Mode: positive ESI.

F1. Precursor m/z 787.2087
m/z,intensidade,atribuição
177.0546,1000,C10H9O3+
437.0865,430,C23H17O9+
473.1081,233,C23H21O11+
371.0758,178,C19H15O8+
539.1187,173,C27H23O12+
395.0766,161,C21H15O8+
353.0658,146,C19H13O7+
419.0747,116,C23H15O8+
455.0978,91,C23H19O10+
491.1194,78,C23H23O12+
What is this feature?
[M+H]+ of C37H38O19; a weak lead is COc1cc(C=CC(=O)OC2C(c3c(O)c(C4OC(CO)C(O)C(O)C4O)c4oc(-c5ccc(O)c(O)c5)cc(=O)c4c3O)OC(CO)C(O)C2O)ccc1O or something close to it. Class: Flavonoids. Retention time: 4.8 min.
Candidates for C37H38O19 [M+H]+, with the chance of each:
- COc1cc(C=CC(=O)OC2C(c3c(O)c(C4OC(CO)C(O)C(O)C4O)c(O)c4c(=O)cc(-c5ccc(O)c(O)c5)oc34)OC(CO)C(O)C2O)ccc1O (0.12)
- COc1cc(C=CC(=O)OCC2OC(c3c(O)c(C4OC(CO)C(O)C(O)C4O)c4oc(-c5ccc(O)c(O)c5)cc(=O)c4c3O)C(O)C(O)C2O)ccc1O (in silico) (0.04)
- COc1cc(C=CC(=O)OC2C(c3c(O)c(C4OC(CO)C(O)C(O)C4O)c4oc(-c5ccc(O)c(O)c5)cc(=O)c4c3O)OC(CO)C(O)C2O)ccc1O (0.03)
- other (0.81)

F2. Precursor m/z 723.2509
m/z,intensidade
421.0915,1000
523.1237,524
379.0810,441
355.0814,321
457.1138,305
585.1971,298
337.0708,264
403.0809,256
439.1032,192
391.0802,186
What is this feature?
Best ion formula, uncertain: C32H44NaO17+. This scan alone may not settle the call. Retention time: 4.7 min.

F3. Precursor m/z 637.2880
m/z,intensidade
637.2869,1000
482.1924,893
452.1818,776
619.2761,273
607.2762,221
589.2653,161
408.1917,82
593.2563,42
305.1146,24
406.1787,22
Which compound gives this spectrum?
Candidate ion formulas, none certain: C33H41N4O9+ 0.19. Precursor loses H2O to 619.2761, CH2O to 607.2762. Retention time: 4.7 min.

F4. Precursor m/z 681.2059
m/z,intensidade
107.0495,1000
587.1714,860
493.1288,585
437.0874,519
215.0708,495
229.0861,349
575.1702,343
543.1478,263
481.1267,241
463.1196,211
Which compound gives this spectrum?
Best ion formula, uncertain: C31H37O17+. This scan alone may not settle the call. Retention time: 4.6 min.

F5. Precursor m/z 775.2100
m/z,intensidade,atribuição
409.0918,1000,C22H17O8+
343.0813,774,C18H15O7+
151.0391,491,C8H7O3+
367.0812,296,C20H15O7+
505.1334,129,C24H25O12+
595.1456,129,C30H27O13+
571.1447,114,C28H27O13+
387.1440,110,C21H23O7+
313.0707,105,C17H13O6+
445.1133,99,C22H21O10+
Which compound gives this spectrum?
Ion C36H39O19+, likely [M+H]+ of C36H38O19; structure open. Retention time: 4.7 min.
Candidates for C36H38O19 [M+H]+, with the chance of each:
- COc1cc(C(=O)OCC2OC(OC3C(c4c(OC)cc5oc(-c6ccc(O)c(O)c6)cc(=O)c5c4O)OC(CO)C(O)C3O)C(O)C(O)C2O)ccc1O (in silico) (0.13)
- COc1cc(C(=O)OCC2OC(OC3C(c4c(O)cc5oc(-c6ccc(O)c(OC)c6)cc(=O)c5c4O)OC(CO)C(O)C3O)C(O)C(O)C2O)ccc1O (in silico) (0.08)
- other (0.79)

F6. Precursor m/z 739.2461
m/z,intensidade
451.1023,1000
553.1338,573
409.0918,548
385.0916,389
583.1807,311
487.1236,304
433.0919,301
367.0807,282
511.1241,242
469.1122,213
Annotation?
Best ion formula, uncertain: C34H43O18+. This scan alone may not settle the call. Much of the strong signal is not assigned to this ion. Retention time: 4.6 min.

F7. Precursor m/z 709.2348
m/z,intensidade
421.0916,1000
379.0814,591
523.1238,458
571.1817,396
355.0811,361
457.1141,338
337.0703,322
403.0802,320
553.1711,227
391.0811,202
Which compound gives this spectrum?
Composition C31H42NaO17+; not identified further. This scan alone may not settle the call. Retention time: 4.7 min.

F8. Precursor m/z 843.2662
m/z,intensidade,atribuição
587.1700,1000,C36H27O8+
493.1280,419,C30H21O7+
107.0495,379,C7H7O+
229.0859,318,C14H13O3+
681.2115,270,C42H33O9+
215.0702,264,C13H11O3+
575.1700,203,C35H27O8+
465.1347,145,C29H21O6+
481.1281,129,C29H21O7+
569.1600,112,C36H25O7+
Annotation?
[M+H]+ of C48H42O14; a weak lead is OCC1OC(Oc2cc(O)c3c(c2)C2C(c4ccc(O)cc4)c4c(O)cc(O)cc4C4c5c(cc(O)cc5C2C3c2ccc(O)cc2)OC4c2ccc(O)cc2)C(O)C(O)C1O or something close to it. Retention time: 4.9 min.

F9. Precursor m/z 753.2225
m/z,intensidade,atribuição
451.1018,1000,C24H19O9+
409.0910,586,C22H17O8+
129.0547,522,C6H9O3+
553.1337,502,
385.0921,397,C20H17O8+
367.0814,327,C20H15O7+
433.0925,322,
487.1234,274,C24H23O11+
511.1219,239,C26H23O11+
615.1692,239,C30H31O14+
Identity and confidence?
Best ion formula, uncertain: C34H41O19+. Class: Flavonoids. Retention time: 4.8 min.

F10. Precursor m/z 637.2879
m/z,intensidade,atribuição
482.1923,1000,C25H28N3O7+
398.1710,930,C21H24N3O5+
331.0921,785,C16H15N2O6+
468.1760,743,C24H26N3O7+
261.0869,699,C13H13N2O4+
452.1819,482,C24H26N3O6+
637.2842,231,C33H41N4O9+ (precursor)
305.1118,164,C15H17N2O5+
589.2626,145,
619.2766,128,C33H39N4O8+ (H2O lost)
Annotation?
Best ion formula, uncertain: C33H41N4O9+. Retention time: 4.9 min.

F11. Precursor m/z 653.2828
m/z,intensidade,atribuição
635.2709,1000,C33H39N4O9+ (H2O lost)
331.0924,979,C16H15N2O6+
456.2127,674,C24H30N3O6+
261.0869,585,C13H13N2O4+
414.1657,398,C21H24N3O6+
305.1131,346,C15H17N2O5+
484.1711,232,C24H26N3O8+
235.1078,212,C12H15N2O3+
653.2819,132,C33H41N4O10+ (precursor)
500.2033,125,C25H30N3O8+
Which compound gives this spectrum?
Best ion formula, uncertain: C33H41N4O10+. Another ion of the same compound would help confirm this. Retention time: 4.8 min.

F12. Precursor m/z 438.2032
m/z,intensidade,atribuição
438.2021,1000,C24H28N3O5+ (precursor)
408.1916,838,C23H26N3O4+ (CH2O lost)
364.2017,521,C22H26N3O2+ (C2H2O3 lost)
241.1334,107,C15H17N2O+
362.1860,23,
407.1840,20,
Best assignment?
Best ion formula, uncertain: C24H28N3O5+. Retention time: 4.6 min.

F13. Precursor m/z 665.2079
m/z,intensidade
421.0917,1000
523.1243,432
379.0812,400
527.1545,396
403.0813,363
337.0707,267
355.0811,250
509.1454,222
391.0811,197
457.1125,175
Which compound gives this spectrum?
Ion C31H37O16+, likely [M+H]+ of C31H36O16; structure open. Retention time: 4.8 min.

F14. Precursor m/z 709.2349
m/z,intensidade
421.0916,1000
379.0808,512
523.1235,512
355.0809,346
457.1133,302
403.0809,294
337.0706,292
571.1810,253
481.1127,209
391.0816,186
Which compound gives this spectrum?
Composition C31H42NaO17+; not identified further. This scan alone may not settle the call. Retention time: 4.6 min.

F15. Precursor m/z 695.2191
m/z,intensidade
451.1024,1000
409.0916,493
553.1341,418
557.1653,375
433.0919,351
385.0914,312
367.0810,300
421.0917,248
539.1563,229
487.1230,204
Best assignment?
Composition C32H39O17+; not identified further. This scan alone may not settle the call. Much of the strong signal is not assigned to this ion. Retention time: 4.8 min.

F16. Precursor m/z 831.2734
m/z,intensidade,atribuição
451.1021,1000,
409.0926,639,C22H17O8+
553.1353,456,
385.0917,443,
487.1234,401,
421.0928,269,C23H17O8+
693.2155,260,
433.0912,253,
367.0813,250,C20H15O7+
511.1259,246,
What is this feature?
Best ion formula, uncertain: C38H48NaO19+. Another ion of the same compound would help confirm this. Retention time: 4.9 min.

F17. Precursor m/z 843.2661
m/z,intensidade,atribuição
587.1697,1000,C36H27O8+
107.0495,487,C7H7O+
493.1278,408,C30H21O7+
229.0858,350,C14H13O3+
215.0700,256,C13H11O3+
681.2118,225,C42H33O9+
575.1709,224,C35H27O8+
465.1329,157,C29H21O6+
481.1283,152,C29H21O7+
199.0755,122,C13H11O2+
Identity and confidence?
[M+H]+ of C48H42O14; a weak lead is OCC1OC(Oc2cc(O)c3c(c2)C2C(c4ccc(O)cc4)c4c(O)cc(O)cc4C4c5c(cc(O)cc5C2C3c2ccc(O)cc2)OC4c2ccc(O)cc2)C(O)C(O)C1O or something close to it. Retention time: 4.8 min.

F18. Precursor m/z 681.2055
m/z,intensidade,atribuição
451.1026,1000,
409.0919,537,C22H17O8+
543.1512,424,C27H27O12+
107.0495,390,C7H7O+
553.1336,387,C28H25O12+
433.0916,368,
587.1708,334,
367.0807,261,C20H15O7+
525.1412,258,
385.0917,238,C20H17O8+
Annotation?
Ion C31H37O17+, likely [M+H]+ of C31H36O17; structure open. This scan alone may not settle the call. Retention time: 4.6 min.

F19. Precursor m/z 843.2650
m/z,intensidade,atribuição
587.1700,1000,C36H27O8+
107.0495,783,C7H7O+
493.1283,401,C30H21O7+
575.1701,386,C35H27O8+
215.0700,246,C13H11O3+
481.1287,216,C29H21O7+
681.2121,197,C42H33O9+
229.0855,173,C14H13O3+
85.0290,159,C4H5O2+
199.0755,145,C13H11O2+
Annotation?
[M+H]+ of C48H42O14; a weak lead is OCC1OC(Oc2cc(O)c3c(c2)C2C(c4ccc(O)cc4)c4c(O)cc(O)cc4C4c5c(cc(O)cc5C2C3c2ccc(O)cc2)OC4c2ccc(O)cc2)C(O)C(O)C1O or something close to it. Retention time: 4.8 min.

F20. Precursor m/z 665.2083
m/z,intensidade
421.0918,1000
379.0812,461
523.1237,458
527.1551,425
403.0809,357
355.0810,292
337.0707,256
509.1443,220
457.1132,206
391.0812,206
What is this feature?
Ion C31H37O16+, likely [M+H]+ of C31H36O16; structure open. Much of the strong signal is not assigned to this ion. Retention time: 4.8 min.

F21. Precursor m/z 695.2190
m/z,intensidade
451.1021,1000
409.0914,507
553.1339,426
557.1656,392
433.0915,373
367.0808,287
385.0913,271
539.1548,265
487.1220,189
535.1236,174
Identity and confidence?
Composition C32H39O17+; not identified further. This scan alone may not settle the call. Retention time: 4.9 min.

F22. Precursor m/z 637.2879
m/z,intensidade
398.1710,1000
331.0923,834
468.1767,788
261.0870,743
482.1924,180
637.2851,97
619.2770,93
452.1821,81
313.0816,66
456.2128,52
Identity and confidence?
Candidate ion formulas, none certain: C33H41N4O9+ 0.18. Retention time: 4.9 min.

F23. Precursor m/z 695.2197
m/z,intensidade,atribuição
437.0867,1000,
409.0915,814,C22H17O8+
343.0812,617,C18H15O7+
557.1688,470,
395.0753,459,C21H15O8+
539.1094,449,
367.0813,392,C20H15O7+
451.1024,378,
419.0759,335,
371.0756,269,C19H15O8+
Which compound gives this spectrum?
Ion C32H39O17+, likely [M+H]+ of C32H38O17; structure open. This scan alone may not settle the call. Retention time: 4.9 min.

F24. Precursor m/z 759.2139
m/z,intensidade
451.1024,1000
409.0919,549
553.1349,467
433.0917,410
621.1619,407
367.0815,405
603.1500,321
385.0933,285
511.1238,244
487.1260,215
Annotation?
Candidate ion formulas, none certain: C36H39O18+ 0.85. If right, neutral C36H38O18, [M+H]+. Under C36H39O18+: main product ions: 621.1619 C32H29O13+, 553.1349 C28H25O12+, 511.1238 C26H23O11+, 487.1260 C24H23O11+, 451.1024 C24H19O9+, 433.0917 C24H17O8+, 409.0919 C22H17O8+, 385.0933 C20H17O8+, 367.0815 C20H15O7+. Retention time: 4.8 min.

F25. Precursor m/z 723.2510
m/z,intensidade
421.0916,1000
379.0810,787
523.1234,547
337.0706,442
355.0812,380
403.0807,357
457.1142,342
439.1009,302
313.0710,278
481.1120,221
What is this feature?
Not annotated. Retention time: 4.9 min.

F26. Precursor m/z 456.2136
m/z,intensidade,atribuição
456.2128,1000,C24H30N3O6+ (precursor)
426.2021,824,C23H28N3O5+ (CH2O lost)
382.2123,555,C22H28N3O3+ (C2H2O3 lost)
259.1440,70,C15H19N2O2+
What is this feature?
Composition C24H30N3O6+; not identified further. This scan alone may not settle the call. Retention time: 4.8 min.

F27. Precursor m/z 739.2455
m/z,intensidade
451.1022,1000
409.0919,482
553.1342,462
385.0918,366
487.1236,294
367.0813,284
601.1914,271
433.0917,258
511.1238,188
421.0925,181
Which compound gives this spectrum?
Composition C34H43O18+; not identified further. This scan alone may not settle the call. Retention time: 4.7 min.

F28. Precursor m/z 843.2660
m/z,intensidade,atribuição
587.1700,1000,C36H27O8+
107.0495,633,C7H7O+
493.1280,357,C30H21O7+
575.1701,297,C35H27O8+
215.0702,228,C13H11O3+
229.0859,209,C14H13O3+
681.2114,203,C42H33O9+
481.1282,192,C29H21O7+
85.0289,142,C4H5O2+
199.0754,131,C13H11O2+
What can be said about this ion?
[M+H]+ of C48H42O14; a weak lead is OCC1OC(Oc2cc(O)c3c(c2)C2C(c4ccc(O)cc4)c4c(O)cc(O)cc4C4c5c(cc(O)cc5C2C3c2ccc(O)cc2)OC4c2ccc(O)cc2)C(O)C(O)C1O or something close to it. Retention time: 4.8 min.

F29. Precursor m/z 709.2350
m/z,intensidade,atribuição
421.0916,1000,
379.0812,539,
523.1236,508,
355.0813,347,C19H15O7+
457.1130,298,C21H22NaO10+
571.1811,295,
337.0707,291,C19H13O6+
403.0811,290,
481.1126,220,
391.0806,196,
Best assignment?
Ion C31H42NaO17+, likely [M+Na]+ of C31H42O17; structure open. This scan alone may not settle the call. Retention time: 4.7 min.

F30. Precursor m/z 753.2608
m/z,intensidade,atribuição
451.1023,1000,
409.0923,567,C22H17O8+
553.1342,479,
433.0934,347,C15H22NaO13+
487.1237,319,C22H24NaO11+
385.0916,319,
615.2087,306,
367.0812,296,C20H15O7+
421.0932,226,
469.1106,226,C22H22NaO10+
What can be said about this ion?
Ion C33H46NaO18+, likely [M+Na]+ of C33H46O18; structure open. This scan alone may not settle the call. Retention time: 4.7 min.

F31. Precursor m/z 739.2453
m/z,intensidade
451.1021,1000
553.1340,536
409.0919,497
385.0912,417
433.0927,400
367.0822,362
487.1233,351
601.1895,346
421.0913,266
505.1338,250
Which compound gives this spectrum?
Best ion formula, uncertain: C34H43O18+. This scan alone may not settle the call. Retention time: 4.6 min.

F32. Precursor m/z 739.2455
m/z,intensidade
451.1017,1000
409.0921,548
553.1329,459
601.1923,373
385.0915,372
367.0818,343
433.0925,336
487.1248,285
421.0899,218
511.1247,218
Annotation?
Best ion formula, uncertain: C34H43O18+. This scan alone may not settle the call. Retention time: 4.8 min.

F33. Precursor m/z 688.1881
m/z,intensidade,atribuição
421.0918,1000,C23H17O8+
523.1229,484,C27H23O11+
379.0811,395,C21H15O7+
355.0809,254,C19H15O7+
457.1131,246,C23H21O10+
403.0803,243,C23H15O7+
337.0713,234,C19H13O6+
550.1341,234,C28H24NO11+
391.0812,203,C22H15O7+
439.0999,151,
What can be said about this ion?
Best ion formula, uncertain: C32H34NO16+. Retention time: 4.7 min.

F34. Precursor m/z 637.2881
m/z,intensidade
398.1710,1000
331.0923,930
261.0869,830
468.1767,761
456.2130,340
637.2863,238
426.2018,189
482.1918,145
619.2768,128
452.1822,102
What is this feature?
Candidate ion formulas, none certain: C33H41N4O9+ 0.16. Precursor loses H2O to 619.2768. Retention time: 4.9 min.

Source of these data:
Source: Welwitschia mirabilis
Acquired on: Orbitrap Fusion
Sample: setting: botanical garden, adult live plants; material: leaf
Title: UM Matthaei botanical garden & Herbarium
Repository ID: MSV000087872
